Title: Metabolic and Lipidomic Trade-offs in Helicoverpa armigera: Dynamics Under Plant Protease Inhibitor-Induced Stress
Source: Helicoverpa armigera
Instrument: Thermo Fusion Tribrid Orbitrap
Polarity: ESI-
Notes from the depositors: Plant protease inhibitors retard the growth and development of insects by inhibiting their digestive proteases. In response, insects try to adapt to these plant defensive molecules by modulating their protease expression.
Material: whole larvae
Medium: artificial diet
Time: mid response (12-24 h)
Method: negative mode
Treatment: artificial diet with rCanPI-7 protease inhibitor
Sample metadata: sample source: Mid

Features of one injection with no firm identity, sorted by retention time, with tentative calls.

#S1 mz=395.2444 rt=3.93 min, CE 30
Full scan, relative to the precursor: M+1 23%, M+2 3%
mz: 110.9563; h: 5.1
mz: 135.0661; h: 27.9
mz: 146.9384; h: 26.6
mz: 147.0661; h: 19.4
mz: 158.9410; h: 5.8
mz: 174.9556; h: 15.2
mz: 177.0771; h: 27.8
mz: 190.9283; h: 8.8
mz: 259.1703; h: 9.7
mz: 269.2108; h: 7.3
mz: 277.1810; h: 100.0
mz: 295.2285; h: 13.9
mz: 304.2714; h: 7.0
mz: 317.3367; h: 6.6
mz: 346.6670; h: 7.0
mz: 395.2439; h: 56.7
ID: [M-H]- of C22H36O6; best candidate, uncertain: CC(C)(C)c1cc(CCC(=O)OCC(CO)(CO)CO)cc(C(C)(C)C)c1O.
Chance of each structure for C22H36O6 [M-H]-: CC(C)(C)c1cc(CCC(=O)OCC(CO)(CO)CO)cc(C(C)(C)C)c1O (0.51) | CCCCc1cc(CCC(=O)OCC(CO)(CO)CO)cc(CCCC)c1O (0.05) | none of these (0.44)
Assigned peaks: 135.0661 = C5H11O4- | 147.0661 = C6H11O4- | 177.0771 = C7H13O5- | 259.1703 = C17H23O2- | 277.1810 = C17H25O3- | 295.2285 = C18H31O3- | 395.2439 = C22H35O6- precursor

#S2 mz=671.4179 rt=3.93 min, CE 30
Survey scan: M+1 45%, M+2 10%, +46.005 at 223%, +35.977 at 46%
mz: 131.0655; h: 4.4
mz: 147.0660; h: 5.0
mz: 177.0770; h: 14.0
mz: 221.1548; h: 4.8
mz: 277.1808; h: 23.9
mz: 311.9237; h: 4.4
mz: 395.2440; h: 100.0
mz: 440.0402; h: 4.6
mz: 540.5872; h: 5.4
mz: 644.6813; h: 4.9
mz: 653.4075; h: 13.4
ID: Mass differences fit H2O to 653.4075. Ranked ion formulas (unconfirmed): C39H59O9-, score 0.81. Top candidate: [M-H]- of C39H60O9. Assuming C39H59O9-: main product ions: 653.4075 C39H57O8-, 395.2440 C22H35O6-, 277.1808 C17H25O3-, 221.1548 C14H21O2-, 177.0770 C7H13O5-, 147.0660 C6H11O4-. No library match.

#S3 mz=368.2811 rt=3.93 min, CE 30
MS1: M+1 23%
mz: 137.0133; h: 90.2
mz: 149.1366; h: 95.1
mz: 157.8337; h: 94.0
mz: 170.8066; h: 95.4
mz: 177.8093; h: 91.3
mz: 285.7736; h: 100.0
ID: Best ion formula, uncertain: C21H38NO4-. Some main peaks are unassigned, so the spectrum may be mixed.

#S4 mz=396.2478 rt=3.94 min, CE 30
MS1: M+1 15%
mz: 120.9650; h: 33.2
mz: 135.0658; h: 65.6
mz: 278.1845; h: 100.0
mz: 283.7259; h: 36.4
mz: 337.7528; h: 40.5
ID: Best ion formula, uncertain: C22H35O6-. What was isolated is the M+1 isotope of that ion.

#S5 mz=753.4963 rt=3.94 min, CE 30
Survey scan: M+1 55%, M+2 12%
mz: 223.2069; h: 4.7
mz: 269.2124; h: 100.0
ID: Ranked ion formulas (unconfirmed): C37H75N2O9P2-, score 0.11. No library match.

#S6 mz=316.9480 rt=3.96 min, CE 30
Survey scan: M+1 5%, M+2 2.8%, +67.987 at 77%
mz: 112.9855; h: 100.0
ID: Reads as inorganic or metal-containing ion.

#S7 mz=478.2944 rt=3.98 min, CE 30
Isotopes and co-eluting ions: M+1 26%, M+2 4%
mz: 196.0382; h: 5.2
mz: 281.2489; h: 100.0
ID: A weak lead: LPE 18:1, C23H46NO7P, [M-H]-.
Assigned peaks: 196.0382 = C5H11NO5P- | 281.2489 = C18H33O2-

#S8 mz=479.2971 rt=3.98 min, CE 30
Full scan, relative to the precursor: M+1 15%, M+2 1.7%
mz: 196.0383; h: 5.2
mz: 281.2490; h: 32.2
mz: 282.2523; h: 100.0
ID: The ion is C23H45NO7P-. What was isolated is the M+1 isotope of that ion.

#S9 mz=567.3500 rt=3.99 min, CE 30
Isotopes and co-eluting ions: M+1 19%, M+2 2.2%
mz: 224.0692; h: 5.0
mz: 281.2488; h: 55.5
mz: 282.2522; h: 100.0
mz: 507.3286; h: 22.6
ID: The ion is C27H53NO9P-. What was isolated is the M+1 isotope of that ion.

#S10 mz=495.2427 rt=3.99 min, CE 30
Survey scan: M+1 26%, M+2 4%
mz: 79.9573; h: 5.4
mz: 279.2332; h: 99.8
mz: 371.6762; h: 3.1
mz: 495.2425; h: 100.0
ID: Ranked ion formulas (unconfirmed): C26H39O7S-, score 0.26. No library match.

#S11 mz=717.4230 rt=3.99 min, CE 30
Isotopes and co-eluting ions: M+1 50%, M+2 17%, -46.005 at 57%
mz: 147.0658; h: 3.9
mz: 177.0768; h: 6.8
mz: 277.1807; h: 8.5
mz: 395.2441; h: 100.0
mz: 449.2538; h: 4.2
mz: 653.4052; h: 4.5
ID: Ranked ion formulas (unconfirmed): C40H61O11-, score 0.77. Assuming C40H61O11-: peaks explained: 653.4052 C39H57O8-, 449.2538 C25H37O7-, 395.2441 C22H35O6-, 277.1807 C17H25O3-, 177.0768 C7H13O5-. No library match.

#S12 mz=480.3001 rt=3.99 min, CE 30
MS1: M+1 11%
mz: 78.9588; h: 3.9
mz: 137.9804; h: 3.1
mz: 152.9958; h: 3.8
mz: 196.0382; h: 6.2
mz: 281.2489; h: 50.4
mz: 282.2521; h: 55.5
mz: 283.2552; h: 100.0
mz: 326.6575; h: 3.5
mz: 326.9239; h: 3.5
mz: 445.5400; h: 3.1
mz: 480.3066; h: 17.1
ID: A weak lead: LPE 18:1, C23H46NO7P, [M-H]-. What was isolated is the M+2 isotope of that ion.

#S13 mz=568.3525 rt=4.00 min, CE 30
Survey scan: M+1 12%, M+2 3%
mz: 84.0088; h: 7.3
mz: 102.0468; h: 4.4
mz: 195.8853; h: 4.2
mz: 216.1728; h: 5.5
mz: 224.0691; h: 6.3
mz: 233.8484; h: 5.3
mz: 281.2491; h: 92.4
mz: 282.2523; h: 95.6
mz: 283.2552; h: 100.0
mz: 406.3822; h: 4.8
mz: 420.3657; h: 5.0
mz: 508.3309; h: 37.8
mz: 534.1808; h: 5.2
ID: A weak lead: LPC 18:1, C26H52NO7P, [M+HCOO]-. What was isolated is the M+2 isotope of that ion.

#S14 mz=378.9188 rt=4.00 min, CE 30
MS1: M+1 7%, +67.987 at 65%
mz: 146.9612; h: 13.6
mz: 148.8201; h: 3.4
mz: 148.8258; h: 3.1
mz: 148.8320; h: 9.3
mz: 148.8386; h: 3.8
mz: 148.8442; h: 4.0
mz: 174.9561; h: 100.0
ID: Reads as inorganic or metal-containing ion.

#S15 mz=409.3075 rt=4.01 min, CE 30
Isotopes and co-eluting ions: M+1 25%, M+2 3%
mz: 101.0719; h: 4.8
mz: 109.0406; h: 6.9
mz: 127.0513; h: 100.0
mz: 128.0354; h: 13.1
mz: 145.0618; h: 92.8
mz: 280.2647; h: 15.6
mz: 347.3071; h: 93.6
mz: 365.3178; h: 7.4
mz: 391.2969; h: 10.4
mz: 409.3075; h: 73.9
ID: A weak lead: FA 18:1 amide of glutamine, C23H42N2O4, [M-H]-.
Assigned peaks: 101.0719 = C4H9N2O- | 109.0406 = C5H5N2O- | 127.0513 = C5H7N2O2- | 128.0354 = C5H6NO3- | 145.0618 = C5H9N2O3- | 280.2647 = C18H34NO- | 347.3071 = C22H39N2O- (loss of CH2O3) | 365.3178 = C22H41N2O2- (loss of CO2) | 391.2969 = C23H39N2O3- (loss of H2O) | 409.3075 = C23H41N2O4- precursor

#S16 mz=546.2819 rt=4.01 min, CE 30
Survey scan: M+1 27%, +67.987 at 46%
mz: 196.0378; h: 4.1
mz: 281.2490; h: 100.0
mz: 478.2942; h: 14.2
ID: A weak lead: LPE 18:1, C23H46NO7P, [M-H+HCOONa]-. This ion alone may not settle the call.
Assigned peaks: 281.2490 = C18H33O2-

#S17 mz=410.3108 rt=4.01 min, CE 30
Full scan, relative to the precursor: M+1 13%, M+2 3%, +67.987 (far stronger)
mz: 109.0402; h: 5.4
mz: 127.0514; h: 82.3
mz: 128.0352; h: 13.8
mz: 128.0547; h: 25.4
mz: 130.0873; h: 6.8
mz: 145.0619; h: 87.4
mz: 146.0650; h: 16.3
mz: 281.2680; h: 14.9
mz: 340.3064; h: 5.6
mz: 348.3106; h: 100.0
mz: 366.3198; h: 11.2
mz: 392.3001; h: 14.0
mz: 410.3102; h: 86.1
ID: The ion is C23H41N2O4-. What was isolated is the M+1 isotope of that ion.

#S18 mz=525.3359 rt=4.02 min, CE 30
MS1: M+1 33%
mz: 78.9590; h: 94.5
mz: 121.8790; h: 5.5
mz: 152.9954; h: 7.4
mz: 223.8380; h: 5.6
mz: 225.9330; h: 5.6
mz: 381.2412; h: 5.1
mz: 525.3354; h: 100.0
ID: Best ion formula, uncertain: C29H50O6P-.
Assigned peaks: 78.9590 = O3P- | 152.9954 = C3H6O5P- | 381.2412 = C18H38O6P- | 525.3354 = C29H50O6P- precursor

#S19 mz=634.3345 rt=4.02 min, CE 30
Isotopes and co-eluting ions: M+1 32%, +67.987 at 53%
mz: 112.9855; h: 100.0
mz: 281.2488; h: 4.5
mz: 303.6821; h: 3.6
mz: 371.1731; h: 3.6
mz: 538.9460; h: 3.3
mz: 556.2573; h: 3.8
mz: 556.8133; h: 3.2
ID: Best ion formula, uncertain: C28H54NNaO11P-. This ion alone may not settle the call.
Assigned peaks: 112.9855 = C2H2NaO4- | 281.2488 = C18H33O2-
